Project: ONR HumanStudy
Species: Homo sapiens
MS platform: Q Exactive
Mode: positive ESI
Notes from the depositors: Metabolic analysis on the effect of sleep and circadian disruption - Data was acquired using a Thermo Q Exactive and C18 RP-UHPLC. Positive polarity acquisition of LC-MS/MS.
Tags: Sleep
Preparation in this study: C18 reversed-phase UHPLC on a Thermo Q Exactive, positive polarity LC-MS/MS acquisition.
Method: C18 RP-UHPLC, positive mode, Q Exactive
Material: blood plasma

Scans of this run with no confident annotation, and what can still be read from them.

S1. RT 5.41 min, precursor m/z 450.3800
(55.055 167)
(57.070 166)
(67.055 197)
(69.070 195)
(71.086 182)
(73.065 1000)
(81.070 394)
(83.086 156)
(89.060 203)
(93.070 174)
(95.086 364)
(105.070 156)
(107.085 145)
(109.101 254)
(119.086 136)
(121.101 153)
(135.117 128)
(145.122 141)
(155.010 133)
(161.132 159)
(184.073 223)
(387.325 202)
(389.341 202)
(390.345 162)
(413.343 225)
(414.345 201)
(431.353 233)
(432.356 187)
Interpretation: By mass alone: 161.132 C12H17+, 135.117 C10H15+, 121.101 C9H13+, 119.086 C9H11+, 109.101 C8H13+, 107.085 C8H11+, 105.070 C8H9+, 95.086 C7H11+, 93.070 C7H9+, 89.060 C4H9O2+, 83.086 C6H11+, 81.070 C6H9+, 73.065 C4H9O+, 71.086 C5H11+, 69.070 C5H9+, 67.055 C5H7+, 57.070 C4H9+, 55.055 C4H7+. Commonly read as 89.060 (polyethylene glycol unit), though other structures fit. Candidate ion formulas, none certain: C24H52NO6+ 0.17. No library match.

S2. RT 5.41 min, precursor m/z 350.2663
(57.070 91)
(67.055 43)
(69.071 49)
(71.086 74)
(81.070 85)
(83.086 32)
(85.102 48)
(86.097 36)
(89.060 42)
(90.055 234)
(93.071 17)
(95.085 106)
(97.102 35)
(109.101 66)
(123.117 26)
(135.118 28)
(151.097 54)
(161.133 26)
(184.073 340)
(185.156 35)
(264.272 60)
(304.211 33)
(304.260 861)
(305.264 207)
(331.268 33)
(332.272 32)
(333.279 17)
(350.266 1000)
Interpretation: Mass differences fit CH2O2 to 304.260. By mass alone: 109.101 C8H13+, 95.085 C7H11+, 90.055 C3H8NO2+, 85.102 C6H13+, 81.070 C6H9+, 71.086 C5H11+, 69.071 C5H9+, 57.070 C4H9+. Formula: undetermined. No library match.

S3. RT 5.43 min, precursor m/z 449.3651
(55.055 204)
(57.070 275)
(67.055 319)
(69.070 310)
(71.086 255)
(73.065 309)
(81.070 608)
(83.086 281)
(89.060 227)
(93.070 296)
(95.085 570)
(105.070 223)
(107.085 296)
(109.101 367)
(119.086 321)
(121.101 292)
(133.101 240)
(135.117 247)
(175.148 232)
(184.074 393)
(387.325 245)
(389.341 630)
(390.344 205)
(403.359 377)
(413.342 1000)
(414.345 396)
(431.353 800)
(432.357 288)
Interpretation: Mass differences fit H2O to 431.353, CH2O2 to 403.359. By mass alone: 135.117 C10H15+, 133.101 C10H13+, 121.101 C9H13+, 119.086 C9H11+, 109.101 C8H13+, 107.085 C8H11+, 105.070 C8H9+, 95.085 C7H11+, 93.070 C7H9+, 89.060 C4H9O2+, 83.086 C6H11+, 81.070 C6H9+, 73.065 C4H9O+, 71.086 C5H11+, 69.070 C5H9+, 67.055 C5H7+, 57.070 C4H9+, 55.055 C4H7+. Commonly read as 89.060 (polyethylene glycol unit), though other structures fit. Formula: undetermined. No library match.

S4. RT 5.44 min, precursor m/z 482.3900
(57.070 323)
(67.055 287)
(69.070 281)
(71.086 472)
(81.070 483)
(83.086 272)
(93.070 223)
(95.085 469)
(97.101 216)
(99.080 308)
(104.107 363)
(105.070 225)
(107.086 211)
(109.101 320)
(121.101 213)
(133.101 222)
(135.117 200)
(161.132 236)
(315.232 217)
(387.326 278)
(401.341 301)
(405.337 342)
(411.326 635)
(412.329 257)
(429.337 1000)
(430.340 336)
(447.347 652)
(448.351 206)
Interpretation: By mass alone: 161.132 C12H17+, 135.117 C10H15+, 133.101 C10H13+, 121.101 C9H13+, 109.101 C8H13+, 107.086 C8H11+, 105.070 C8H9+, 104.107 C5H14NO+, 97.101 C7H13+, 95.085 C7H11+, 93.070 C7H9+, 83.086 C6H11+, 81.070 C6H9+, 71.086 C5H11+, 69.070 C5H9+, 67.055 C5H7+, 57.070 C4H9+. Commonly read as 104.107 (choline), though other structures fit. Formula: undetermined. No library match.

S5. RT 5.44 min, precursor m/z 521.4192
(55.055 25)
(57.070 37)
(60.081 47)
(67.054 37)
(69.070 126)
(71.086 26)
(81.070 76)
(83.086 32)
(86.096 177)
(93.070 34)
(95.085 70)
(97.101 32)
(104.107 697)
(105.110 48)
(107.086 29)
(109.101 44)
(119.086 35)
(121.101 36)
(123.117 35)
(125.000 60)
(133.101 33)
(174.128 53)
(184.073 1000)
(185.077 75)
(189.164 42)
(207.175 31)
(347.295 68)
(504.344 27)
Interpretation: By mass alone: 174.128 C12H16N+, 104.107 C5H14NO+, 95.085 C7H11+, 86.096 C5H12N+, 81.070 C6H9+, 69.070 C5H9+. Commonly read as 104.107 (choline), though other structures fit. Formula: undetermined. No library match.

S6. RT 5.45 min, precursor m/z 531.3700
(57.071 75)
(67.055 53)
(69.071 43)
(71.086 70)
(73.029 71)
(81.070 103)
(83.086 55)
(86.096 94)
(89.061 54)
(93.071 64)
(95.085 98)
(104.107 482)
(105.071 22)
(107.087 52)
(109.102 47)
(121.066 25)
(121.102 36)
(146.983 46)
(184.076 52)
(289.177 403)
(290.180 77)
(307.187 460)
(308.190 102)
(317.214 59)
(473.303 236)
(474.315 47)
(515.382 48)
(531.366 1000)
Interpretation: By mass alone: 121.102 C9H13+, 121.066 C8H9O+, 104.107 C5H14NO+, 95.085 C7H11+, 93.071 C7H9+, 89.061 C4H9O2+, 86.096 C5H12N+, 83.086 C6H11+, 81.070 C6H9+, 73.029 C3H5O2+, 71.086 C5H11+, 69.071 C5H9+, 67.055 C5H7+, 57.071 C4H9+. Commonly read as 104.107 (choline), 86.096 (leucine or isoleucine immonium), though other structures fit. Formula: undetermined. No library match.

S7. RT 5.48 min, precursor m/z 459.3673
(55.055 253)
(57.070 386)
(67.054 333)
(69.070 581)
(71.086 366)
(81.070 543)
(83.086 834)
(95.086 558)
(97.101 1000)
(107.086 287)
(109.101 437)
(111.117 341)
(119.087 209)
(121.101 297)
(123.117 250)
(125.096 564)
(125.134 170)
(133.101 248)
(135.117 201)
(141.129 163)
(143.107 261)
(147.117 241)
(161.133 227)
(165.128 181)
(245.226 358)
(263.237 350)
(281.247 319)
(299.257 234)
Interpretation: Ion formula probably C26H51O6+. Estimated probability 0.69.
Fragment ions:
- 55.055 C4H7+
- 57.070 C4H9+
- 67.054 C5H7+
- 69.070 C5H9+
- 71.086 C5H11+
- 81.070 C6H9+
- 83.086 C6H11+
- 95.086 C7H11+
- 97.101 C7H13+
- 107.086 C8H11+
- 109.101 C8H13+
- 111.117 C8H15+
- 121.101 C9H13+
- 123.117 C9H15+
- 125.096 C8H13O+
- 133.101 C10H13+
- 135.117 C10H15+
- 143.107 C8H15O2+
- 147.117 C11H15+
- 161.133 C12H17+
- 165.128 C11H17O+
- 245.226 C18H29+
- 281.247 C18H33O2+ (C8H18O4 lost)
- 299.257 C18H35O3+ (C8H16O3 lost)

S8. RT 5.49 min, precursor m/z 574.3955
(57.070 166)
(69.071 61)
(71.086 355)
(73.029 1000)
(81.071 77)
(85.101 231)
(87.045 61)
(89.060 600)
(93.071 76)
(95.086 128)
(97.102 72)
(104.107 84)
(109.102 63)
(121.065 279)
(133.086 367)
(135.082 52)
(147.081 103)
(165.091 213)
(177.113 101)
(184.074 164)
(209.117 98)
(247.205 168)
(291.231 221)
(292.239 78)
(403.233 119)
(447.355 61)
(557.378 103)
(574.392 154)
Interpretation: Tentatively CCCCCCCCCc1ccc(OCCOCCOCCOCCOCCOCCOCCC(=O)O)cc1 or a related isomer (C30H52O9, [M+NH4]+). Estimated probability 0.52.
Fragment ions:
- 57.070 C4H9+
- 69.071 C5H9+
- 71.086 C5H11+
- 73.029 C3H5O2+
- 81.071 C6H9+
- 85.101 C6H13+
- 87.045 C4H7O2+
- 89.060 C4H9O2+
- 93.071 C7H9+
- 95.086 C7H11+
- 97.102 C7H13+
- 109.102 C8H13+
- 121.065 C8H9O+
- 133.086 C6H13O3+
- 147.081 C10H11O+
- 165.091 C10H13O2+
- 177.113 C8H17O4+
- 184.074 C9H12O4+•
- 209.117 C12H17O3+
- 247.205 C17H27O+
- 291.231 C19H31O2+
- 403.233 C20H35O8+ (C10H21NO lost)
- 574.392 C30H56NO9+ (precursor)
Candidates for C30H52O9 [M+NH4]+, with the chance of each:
- 0.21 CCCCCCCCCc1ccc(OCCOCCOCCOCCOCCOCCOCCC(=O)O)cc1
- 0.05 CCCCCCCCCc1ccc(OCCOCCOCCOCCOCCOCCOCCOC=O)cc1 (in silico)
- 0.74 none of these

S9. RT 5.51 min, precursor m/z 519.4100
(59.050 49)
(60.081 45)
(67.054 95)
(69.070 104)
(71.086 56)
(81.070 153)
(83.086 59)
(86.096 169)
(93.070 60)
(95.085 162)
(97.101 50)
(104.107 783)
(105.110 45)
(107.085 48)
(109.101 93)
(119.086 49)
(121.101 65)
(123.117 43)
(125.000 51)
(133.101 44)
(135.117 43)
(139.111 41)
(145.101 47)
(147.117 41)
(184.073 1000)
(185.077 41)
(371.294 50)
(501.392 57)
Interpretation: By mass alone: 121.101 C9H13+, 109.101 C8H13+, 104.107 C5H14NO+, 95.085 C7H11+, 93.070 C7H9+, 86.096 C5H12N+, 83.086 C6H11+, 81.070 C6H9+, 71.086 C5H11+, 69.070 C5H9+, 67.054 C5H7+. Commonly read as 104.107 (choline), though other structures fit. Formula: undetermined. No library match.

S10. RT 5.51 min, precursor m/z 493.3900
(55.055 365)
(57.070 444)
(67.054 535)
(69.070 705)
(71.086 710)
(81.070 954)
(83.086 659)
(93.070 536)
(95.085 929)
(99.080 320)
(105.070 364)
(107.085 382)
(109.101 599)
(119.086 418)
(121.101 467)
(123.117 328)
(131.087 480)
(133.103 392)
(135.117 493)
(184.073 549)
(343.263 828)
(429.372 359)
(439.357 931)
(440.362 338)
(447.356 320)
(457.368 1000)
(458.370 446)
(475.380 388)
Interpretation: Mass differences fit H2O to 475.380, 2 H2O to 457.368, 3 H2O to 439.357. By mass alone: 135.117 C10H15+, 123.117 C9H15+, 121.101 C9H13+, 119.086 C9H11+, 109.101 C8H13+, 107.085 C8H11+, 105.070 C8H9+, 95.085 C7H11+, 93.070 C7H9+, 83.086 C6H11+, 81.070 C6H9+, 71.086 C5H11+, 69.070 C5H9+, 67.054 C5H7+, 57.070 C4H9+, 55.055 C4H7+. Formula: undetermined. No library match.

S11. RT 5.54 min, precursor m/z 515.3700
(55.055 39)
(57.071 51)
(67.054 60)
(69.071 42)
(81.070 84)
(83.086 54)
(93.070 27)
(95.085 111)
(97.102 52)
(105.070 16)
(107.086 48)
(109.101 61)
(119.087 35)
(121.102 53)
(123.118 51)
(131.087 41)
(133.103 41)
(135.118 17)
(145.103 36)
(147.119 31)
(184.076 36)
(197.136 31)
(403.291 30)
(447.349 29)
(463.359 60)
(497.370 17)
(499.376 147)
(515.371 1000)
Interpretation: Ion formula probably C32H51O5+. Estimated probability 0.69.
Fragment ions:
- 55.055 C4H7+
- 57.071 C4H9+
- 67.054 C5H7+
- 69.071 C5H9+
- 81.070 C6H9+
- 83.086 C6H11+
- 93.070 C7H9+
- 95.085 C7H11+
- 97.102 C7H13+
- 105.070 C8H9+
- 107.086 C8H11+
- 109.101 C8H13+
- 447.349 C28H47O4+ (C4H4O lost)
- 515.371 C32H51O5+ (precursor)

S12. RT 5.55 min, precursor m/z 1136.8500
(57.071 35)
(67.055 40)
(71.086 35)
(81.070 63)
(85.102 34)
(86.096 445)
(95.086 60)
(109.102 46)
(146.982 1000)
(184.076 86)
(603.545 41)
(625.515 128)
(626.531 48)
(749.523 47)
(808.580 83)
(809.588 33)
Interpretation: By mass alone: 95.086 C7H11+, 86.096 C5H12N+, 81.070 C6H9+. Formula: undetermined. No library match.

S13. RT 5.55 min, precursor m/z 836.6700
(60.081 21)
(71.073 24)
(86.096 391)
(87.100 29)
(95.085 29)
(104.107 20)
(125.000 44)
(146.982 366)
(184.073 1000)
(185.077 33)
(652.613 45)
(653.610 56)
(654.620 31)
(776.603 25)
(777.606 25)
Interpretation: Ion formula C47H93N2NaO6P+; adduct and structure open. Likely class: Sphingolipids. The selected precursor is its M+1 isotope peak. Estimated probability 0.91.

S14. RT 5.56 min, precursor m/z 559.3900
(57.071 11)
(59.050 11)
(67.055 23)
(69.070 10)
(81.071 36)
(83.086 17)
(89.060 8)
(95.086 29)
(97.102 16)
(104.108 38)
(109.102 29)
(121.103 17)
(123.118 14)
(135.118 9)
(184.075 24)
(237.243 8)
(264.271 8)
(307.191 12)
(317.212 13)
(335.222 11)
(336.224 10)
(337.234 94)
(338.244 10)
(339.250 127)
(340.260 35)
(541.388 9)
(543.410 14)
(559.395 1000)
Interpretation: By mass alone: 97.102 C7H13+, 95.086 C7H11+, 89.060 C4H9O2+, 83.086 C6H11+, 81.071 C6H9+, 69.070 C5H9+, 67.055 C5H7+, 59.050 C3H7O+, 57.071 C4H9+. Formula: undetermined. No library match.

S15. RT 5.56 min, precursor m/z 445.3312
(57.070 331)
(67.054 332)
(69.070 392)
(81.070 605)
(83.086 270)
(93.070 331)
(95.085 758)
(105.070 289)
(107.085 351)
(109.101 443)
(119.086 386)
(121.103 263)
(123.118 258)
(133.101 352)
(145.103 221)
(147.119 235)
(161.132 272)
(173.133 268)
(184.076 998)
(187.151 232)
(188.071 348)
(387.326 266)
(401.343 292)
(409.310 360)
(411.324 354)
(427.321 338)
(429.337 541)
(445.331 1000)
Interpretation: Mass differences fit H2O to 427.321, 2 H2O to 409.310, CO2 to 401.343. By mass alone: 173.133 C13H17+, 161.132 C12H17+, 133.101 C10H13+, 119.086 C9H11+, 109.101 C8H13+, 107.085 C8H11+, 105.070 C8H9+, 95.085 C7H11+, 93.070 C7H9+, 83.086 C6H11+, 81.070 C6H9+, 69.070 C5H9+, 67.054 C5H7+, 57.070 C4H9+. Formula: undetermined. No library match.
